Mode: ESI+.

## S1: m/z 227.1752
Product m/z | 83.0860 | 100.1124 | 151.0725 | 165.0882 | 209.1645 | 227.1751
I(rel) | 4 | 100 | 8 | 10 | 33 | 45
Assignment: [M+H]+ of C12H22N2O2; best candidate, uncertain: 1,8-diazacyclotetradecane-2,7-dione, O=C1CCCCC(=O)NCCCCCCN1. Confidence 0.64. Retention 2.8 min.
Ranked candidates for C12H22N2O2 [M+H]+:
  1,8-diazacyclotetradecane-2,7-dione, O=C1CCCCC(=O)NCCCCCCN1, p=0.64
  none of these, p=0.36
Assigned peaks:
  227.1751: C12H23N2O2+ precursor
  209.1645: C12H21N2O+ loss of H2O
  100.1124: C6H14N+
  83.0860: C6H11+

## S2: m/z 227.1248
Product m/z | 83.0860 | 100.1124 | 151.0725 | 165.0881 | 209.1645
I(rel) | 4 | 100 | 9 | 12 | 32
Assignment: Tentative composition C8H15N6O2+. This ion alone may not settle the call. Confidence 0.65. Retention 2.9 min.
Assigned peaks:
  165.0881: C6H9N6+ loss of C2H6O2

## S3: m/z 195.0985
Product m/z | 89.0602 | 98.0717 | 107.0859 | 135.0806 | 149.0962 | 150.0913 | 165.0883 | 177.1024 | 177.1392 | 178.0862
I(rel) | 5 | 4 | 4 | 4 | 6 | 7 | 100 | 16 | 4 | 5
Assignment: Neutral losses: CH2O to 165.0883. Low-mass fragments fit 150.0913 C9H12NO+. Formula: undetermined. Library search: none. Retention 2.9 min.

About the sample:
Source given for the study: environmental samples
Mass spectrometer: Q Exactive
Preparation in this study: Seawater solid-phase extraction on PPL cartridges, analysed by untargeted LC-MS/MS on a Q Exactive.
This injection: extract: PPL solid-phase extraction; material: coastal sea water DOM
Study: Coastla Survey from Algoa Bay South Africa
